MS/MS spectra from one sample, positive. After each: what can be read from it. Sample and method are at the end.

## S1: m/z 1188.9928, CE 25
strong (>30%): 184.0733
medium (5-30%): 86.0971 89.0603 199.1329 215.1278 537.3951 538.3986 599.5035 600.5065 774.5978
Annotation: Fragments with one fitting formula: 89.0603 C4H9O2+, 86.0971 C5H12N+.

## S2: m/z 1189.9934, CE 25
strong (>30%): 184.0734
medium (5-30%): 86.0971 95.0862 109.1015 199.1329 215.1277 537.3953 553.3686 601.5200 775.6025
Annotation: Fragments with one fitting formula: 109.1015 C8H13+, 95.0862 C7H11+, 86.0971 C5H12N+.

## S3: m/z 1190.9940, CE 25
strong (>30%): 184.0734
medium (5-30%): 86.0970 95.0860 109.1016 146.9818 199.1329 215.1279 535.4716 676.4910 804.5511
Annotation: Fragments with one fitting formula: 109.1016 C8H13+, 95.0860 C7H11+, 86.0970 C5H12N+.

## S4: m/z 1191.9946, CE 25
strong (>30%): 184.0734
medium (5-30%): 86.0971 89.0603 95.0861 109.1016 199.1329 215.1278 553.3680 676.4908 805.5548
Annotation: Fragments with one fitting formula: 109.1016 C8H13+, 95.0861 C7H11+, 89.0603 C4H9O2+, 86.0971 C5H12N+.

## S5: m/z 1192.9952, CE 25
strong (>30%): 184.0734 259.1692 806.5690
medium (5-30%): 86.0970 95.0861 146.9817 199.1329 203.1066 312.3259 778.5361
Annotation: Fragments with one fitting formula: 95.0861 C7H11+, 86.0970 C5H12N+.

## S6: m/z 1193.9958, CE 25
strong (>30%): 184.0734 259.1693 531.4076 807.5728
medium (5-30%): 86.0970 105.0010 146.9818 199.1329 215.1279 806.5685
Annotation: Fragments with one fitting formula: 86.0970 C5H12N+.

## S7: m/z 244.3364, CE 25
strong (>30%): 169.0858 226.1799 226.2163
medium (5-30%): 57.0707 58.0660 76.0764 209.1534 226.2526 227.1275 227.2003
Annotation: Unassigned.

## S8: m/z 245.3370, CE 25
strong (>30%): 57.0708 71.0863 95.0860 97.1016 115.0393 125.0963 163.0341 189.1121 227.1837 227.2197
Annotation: No annotation.

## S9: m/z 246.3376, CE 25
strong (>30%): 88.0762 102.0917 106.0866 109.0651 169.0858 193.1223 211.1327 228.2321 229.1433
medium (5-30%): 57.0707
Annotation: Unassigned.

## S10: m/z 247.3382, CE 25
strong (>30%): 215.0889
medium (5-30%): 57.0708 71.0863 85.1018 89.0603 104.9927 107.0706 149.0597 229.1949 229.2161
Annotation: No confident match or formula.

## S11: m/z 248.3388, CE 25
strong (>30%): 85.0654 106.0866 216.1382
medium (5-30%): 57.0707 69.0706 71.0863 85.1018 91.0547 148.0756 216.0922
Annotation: No confident match or formula.

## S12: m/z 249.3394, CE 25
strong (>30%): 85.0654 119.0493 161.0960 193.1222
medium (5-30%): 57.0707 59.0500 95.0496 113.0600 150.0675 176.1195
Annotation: No confident match or formula.

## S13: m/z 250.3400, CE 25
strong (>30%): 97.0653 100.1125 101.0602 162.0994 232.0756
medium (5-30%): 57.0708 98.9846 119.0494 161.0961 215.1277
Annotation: Unknown.

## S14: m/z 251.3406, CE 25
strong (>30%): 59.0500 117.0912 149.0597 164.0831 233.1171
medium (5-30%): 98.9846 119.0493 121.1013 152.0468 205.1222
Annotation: No annotation.

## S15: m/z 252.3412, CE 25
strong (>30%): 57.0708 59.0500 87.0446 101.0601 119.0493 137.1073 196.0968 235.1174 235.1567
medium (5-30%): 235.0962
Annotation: Not annotated.

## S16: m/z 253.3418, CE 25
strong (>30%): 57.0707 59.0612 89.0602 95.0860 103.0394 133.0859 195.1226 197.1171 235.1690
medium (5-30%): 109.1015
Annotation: Unassigned.

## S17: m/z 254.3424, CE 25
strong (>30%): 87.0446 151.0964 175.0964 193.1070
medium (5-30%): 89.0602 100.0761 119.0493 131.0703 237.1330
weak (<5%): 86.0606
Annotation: Not annotated.

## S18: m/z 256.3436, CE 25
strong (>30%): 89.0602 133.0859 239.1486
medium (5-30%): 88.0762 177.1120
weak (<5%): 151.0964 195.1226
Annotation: Unknown.

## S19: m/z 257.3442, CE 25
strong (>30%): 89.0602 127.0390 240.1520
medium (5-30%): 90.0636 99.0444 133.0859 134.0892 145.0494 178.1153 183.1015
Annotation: Not annotated.

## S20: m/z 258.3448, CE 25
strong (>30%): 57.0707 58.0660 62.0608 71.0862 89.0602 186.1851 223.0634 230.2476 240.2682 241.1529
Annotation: Fragments with one fitting formula: 58.0660 C3H8N+, 57.0707 C4H9+.

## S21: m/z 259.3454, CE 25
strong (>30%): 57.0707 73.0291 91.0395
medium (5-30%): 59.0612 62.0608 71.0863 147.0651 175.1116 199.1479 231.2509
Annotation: Fragments with one fitting formula: 59.0612 C2H7N2+, 57.0707 C4H9+.

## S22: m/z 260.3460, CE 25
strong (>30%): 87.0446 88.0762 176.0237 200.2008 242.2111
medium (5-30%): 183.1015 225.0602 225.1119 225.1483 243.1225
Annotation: No confident match or formula.

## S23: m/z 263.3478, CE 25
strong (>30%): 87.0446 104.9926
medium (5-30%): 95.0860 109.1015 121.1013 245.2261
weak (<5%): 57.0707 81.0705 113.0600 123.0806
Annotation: Unknown.

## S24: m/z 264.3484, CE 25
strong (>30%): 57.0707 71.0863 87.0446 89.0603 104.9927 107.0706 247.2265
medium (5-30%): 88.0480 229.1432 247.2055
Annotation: Fragments with one fitting formula: 57.0707 C4H9+.

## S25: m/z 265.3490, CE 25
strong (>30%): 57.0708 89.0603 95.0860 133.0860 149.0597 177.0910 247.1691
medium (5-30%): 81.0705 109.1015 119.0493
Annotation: No confident match or formula.

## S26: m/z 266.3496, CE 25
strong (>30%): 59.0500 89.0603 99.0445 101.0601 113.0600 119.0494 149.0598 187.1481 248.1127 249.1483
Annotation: Fragments with one fitting formula: 59.0500 C3H7O+.

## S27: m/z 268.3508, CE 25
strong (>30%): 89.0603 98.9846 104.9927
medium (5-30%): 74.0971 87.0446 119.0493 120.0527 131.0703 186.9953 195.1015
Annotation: Unknown.

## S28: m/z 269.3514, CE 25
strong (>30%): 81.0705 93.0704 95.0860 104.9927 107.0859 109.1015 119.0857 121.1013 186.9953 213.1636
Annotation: Not annotated.

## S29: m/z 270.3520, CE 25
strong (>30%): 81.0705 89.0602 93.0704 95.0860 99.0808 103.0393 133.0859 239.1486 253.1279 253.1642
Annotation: No annotation.

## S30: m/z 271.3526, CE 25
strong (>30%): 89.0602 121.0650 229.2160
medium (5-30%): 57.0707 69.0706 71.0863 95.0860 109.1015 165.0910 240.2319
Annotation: Fragments with one fitting formula: 71.0863 C5H11+, 69.0706 C5H9+, 57.0707 C4H9+.

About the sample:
Sample origin: Mus musculus
Instrument: Thermo Q Exactive Plus Orbitrap
Material: liver
Dose: 100 mg/kg body weight weekly
Time: 12 weeks
Treatment: 50 nm polystyrene nanoplastic
Sample: chromatography: None (Direct infusion); sample source: Liver
Title: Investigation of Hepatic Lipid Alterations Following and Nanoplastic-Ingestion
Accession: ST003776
